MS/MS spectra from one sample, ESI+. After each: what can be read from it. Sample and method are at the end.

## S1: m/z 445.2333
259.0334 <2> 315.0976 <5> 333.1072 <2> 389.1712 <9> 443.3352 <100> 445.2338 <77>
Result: Best ion formula, uncertain: C20H39NaO7P+. tR 4.9 min.

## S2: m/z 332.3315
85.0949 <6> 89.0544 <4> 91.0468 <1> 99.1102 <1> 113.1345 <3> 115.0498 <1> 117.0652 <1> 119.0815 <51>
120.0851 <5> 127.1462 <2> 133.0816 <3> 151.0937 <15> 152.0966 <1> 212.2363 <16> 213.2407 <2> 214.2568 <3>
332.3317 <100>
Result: Best ion formula, uncertain: C23H42N+. A better scan would help confirm this. tR 5.0 min.

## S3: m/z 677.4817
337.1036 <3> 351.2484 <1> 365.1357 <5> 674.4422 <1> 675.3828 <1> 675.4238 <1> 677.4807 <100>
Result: The ion is C34H70NaO11+. Another ion of the same compound would help confirm this. tR 5.0 min.

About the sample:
Organism: Homo sapiens
Mass spectrometer: maXis
Run details: material: skin; clinical group: healthy
Study: DrugMetabolism
